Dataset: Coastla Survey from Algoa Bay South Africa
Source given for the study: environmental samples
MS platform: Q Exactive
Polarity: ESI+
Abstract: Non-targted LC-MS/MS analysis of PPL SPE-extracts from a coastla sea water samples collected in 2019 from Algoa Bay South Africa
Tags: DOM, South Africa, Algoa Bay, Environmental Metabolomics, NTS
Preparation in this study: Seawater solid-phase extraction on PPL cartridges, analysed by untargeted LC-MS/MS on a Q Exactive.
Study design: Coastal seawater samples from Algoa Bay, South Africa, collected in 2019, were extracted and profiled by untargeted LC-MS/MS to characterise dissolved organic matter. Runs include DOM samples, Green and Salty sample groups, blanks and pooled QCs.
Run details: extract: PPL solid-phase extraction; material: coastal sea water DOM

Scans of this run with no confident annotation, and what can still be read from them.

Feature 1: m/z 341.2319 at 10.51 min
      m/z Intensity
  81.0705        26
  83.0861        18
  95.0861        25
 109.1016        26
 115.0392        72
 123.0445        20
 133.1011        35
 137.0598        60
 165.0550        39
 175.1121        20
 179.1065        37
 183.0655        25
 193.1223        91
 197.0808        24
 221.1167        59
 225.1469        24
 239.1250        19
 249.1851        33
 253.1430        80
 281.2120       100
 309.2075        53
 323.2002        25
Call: Likely formula C19H32O5 ([M+H]+, ion C19H33O5+).
Annotated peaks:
  309.2075 C18H29O4+ loss of CH4O
  281.2120 C17H29O3+ loss of C2H4O2
  249.1851 C16H25O2+ loss of C3H8O3
  197.0808 C10H13O4+
  193.1223 C12H17O2+
  183.0655 C9H11O4+
  179.1065 C11H15O2+
  175.1121 C12H15O+
  165.0550 C9H9O3+
  137.0598 C8H9O2+
  123.0445 C7H7O2+
  115.0392 C5H7O3+
  109.1016 C8H13+
  95.0861 C7H11+
  83.0861 C6H11+
  81.0705 C6H9+

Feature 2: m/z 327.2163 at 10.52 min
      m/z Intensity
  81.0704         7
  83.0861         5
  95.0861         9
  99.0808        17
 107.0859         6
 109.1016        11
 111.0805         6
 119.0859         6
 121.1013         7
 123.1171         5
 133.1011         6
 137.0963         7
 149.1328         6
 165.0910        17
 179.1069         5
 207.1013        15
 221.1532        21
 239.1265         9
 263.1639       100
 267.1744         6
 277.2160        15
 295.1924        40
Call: Tentative composition C18H31O5+.
Annotated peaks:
  295.1924 C17H27O4+ loss of CH4O
  263.1639 C16H23O3+ loss of C2H8O2
  221.1532 C14H21O2+
  179.1069 C11H15O2+
  165.0910 C10H13O2+
  149.1328 C11H17+
  137.0963 C9H13O+
  123.1171 C9H15+
  121.1013 C9H13+
  119.0859 C9H11+
  111.0805 C7H11O+
  109.1016 C8H13+
  107.0859 C8H11+
  99.0808 C6H11O+
  95.0861 C7H11+
  83.0861 C6H11+
  81.0704 C6H9+

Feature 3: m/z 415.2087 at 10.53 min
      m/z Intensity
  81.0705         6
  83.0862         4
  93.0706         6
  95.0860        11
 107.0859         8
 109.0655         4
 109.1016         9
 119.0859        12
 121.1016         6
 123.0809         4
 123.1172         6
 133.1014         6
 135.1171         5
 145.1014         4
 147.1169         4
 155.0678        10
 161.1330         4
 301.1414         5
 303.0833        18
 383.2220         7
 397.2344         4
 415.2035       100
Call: Low-mass fragments fit 161.1330 C12H17+, 147.1169 C11H15+, 145.1014 C11H13+, 135.1171 C10H15+, 123.1172 C9H15+, 123.0809 C8H11O+, 121.1016 C9H13+, 119.0859 C9H11+, 109.1016 C8H13+, 109.0655 C7H9O+, 107.0859 C8H11+, 95.0860 C7H11+, 93.0706 C7H9+, 83.0862 C6H11+, 81.0705 C6H9+.

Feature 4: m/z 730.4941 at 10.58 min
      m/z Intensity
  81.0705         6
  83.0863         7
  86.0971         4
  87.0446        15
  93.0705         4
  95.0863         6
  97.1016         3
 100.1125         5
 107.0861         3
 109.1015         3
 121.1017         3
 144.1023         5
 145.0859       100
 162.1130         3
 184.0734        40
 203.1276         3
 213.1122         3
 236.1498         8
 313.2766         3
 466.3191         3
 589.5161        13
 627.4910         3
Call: Low-mass fragments fit 144.1023 C7H14NO2+, 95.0863 C7H11+, 87.0446 C4H7O2+, 83.0863 C6H11+, 81.0705 C6H9+.

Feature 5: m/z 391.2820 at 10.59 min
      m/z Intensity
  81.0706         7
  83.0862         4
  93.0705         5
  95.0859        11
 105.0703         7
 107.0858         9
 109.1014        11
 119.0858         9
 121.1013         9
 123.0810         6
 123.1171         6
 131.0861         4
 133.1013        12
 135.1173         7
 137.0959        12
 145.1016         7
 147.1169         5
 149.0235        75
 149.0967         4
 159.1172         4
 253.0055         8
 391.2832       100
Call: Tentative composition C22H40NaO4+.

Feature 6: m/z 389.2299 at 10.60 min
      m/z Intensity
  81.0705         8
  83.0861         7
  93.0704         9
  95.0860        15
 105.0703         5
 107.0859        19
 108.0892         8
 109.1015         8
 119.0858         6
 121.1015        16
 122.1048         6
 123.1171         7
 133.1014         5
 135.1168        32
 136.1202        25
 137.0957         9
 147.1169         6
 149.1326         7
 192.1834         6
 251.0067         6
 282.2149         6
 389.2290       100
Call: Likely formula C21H34O5 ([M+Na]+, ion C21H34NaO5+).
Annotated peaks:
  389.2290 C21H34NaO5+ precursor
  149.1326 C11H17+
  147.1169 C11H15+
  137.0957 C9H13O+
  135.1168 C10H15+
  123.1171 C9H15+
  121.1015 C9H13+
  119.0858 C9H11+
  109.1015 C8H13+
  107.0859 C8H11+
  105.0703 C8H9+
  95.0860 C7H11+
  93.0704 C7H9+
  83.0861 C6H11+
  81.0705 C6H9+

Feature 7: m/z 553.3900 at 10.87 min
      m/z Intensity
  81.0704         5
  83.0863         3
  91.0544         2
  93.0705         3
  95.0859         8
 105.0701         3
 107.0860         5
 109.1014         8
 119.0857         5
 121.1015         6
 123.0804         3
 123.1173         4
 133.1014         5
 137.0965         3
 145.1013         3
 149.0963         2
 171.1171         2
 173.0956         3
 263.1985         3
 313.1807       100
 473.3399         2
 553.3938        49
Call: Low-mass fragments fit 121.1015 C9H13+, 109.1014 C8H13+, 107.0860 C8H11+, 95.0859 C7H11+. Ranked ion formulas (unconfirmed): C35H53O5+, score 0.35.

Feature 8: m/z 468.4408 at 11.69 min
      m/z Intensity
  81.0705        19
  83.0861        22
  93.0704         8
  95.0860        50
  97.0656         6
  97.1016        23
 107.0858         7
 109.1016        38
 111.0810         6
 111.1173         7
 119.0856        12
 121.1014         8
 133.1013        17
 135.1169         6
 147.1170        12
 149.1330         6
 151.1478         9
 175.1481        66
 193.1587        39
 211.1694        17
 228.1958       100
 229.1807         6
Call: Tentative composition C29H58NO3+. This spectrum alone may not be enough to confirm it.
Possible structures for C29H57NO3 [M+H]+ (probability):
  CCCCCCCCCCCCCCCCCC(=O)OCCN1C(C)(C)CC(O)CC1(C)C, p=0.31
  something else, p=0.69
Annotated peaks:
  229.1807 C13H25O3+
  228.1958 C13H26NO2+
  211.1694 C13H23O2+
  193.1587 C13H21O+
  175.1481 C13H19+
  151.1478 C11H19+
  149.1330 C11H17+
  147.1170 C11H15+
  135.1169 C10H15+
  121.1014 C9H13+
  119.0856 C9H11+
  111.1173 C8H15+
  111.0810 C7H11O+
  109.1016 C8H13+
  107.0858 C8H11+
  97.1016 C7H13+
  97.0656 C6H9O+
  95.0860 C7H11+
  93.0704 C7H9+
  83.0861 C6H11+
  81.0705 C6H9+

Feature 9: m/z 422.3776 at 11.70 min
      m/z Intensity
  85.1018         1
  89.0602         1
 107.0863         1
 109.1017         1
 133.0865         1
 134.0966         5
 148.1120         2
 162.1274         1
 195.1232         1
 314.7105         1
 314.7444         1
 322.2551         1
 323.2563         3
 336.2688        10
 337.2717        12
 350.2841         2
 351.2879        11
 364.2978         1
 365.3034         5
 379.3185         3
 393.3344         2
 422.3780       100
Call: Tentative composition C30H48N+.

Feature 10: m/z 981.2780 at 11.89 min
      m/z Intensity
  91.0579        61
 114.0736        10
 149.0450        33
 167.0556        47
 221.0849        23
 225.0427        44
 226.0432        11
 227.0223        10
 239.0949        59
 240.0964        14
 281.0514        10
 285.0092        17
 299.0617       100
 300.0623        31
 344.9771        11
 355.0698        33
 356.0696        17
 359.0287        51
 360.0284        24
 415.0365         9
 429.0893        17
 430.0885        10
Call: Reads as siloxane background ion.

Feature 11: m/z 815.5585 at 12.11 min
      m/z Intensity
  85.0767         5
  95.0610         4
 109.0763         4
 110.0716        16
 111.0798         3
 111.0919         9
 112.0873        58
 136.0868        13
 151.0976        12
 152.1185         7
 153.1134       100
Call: Low-mass fragments fit 153.1134 C7H13N4+, 152.1185 C8H14N3+, 136.0868 C7H10N3+, 112.0873 C5H10N3+, 111.0919 C6H11N2+, 110.0716 C5H8N3+, 85.0767 C4H9N2+.

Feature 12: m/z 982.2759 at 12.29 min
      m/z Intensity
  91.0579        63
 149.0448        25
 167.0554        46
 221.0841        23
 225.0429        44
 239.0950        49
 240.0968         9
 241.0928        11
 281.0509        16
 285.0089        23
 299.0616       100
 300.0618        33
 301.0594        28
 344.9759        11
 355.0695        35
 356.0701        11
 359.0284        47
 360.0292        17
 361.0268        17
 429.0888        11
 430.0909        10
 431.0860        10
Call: Low-mass fragments fit 149.0448 C5H9O5+.

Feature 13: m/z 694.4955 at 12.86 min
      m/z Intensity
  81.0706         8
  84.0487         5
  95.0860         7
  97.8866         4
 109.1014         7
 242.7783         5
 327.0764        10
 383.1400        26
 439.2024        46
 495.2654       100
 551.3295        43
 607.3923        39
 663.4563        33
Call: Precursor loses CH5N to 663.4563. Low-mass fragments fit 109.1014 C8H13+, 95.0860 C7H11+, 81.0706 C6H9+.

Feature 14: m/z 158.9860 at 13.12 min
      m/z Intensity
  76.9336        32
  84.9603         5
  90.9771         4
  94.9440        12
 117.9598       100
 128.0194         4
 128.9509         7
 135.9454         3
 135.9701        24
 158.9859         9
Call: Reads as inorganic or metal-containing ion.
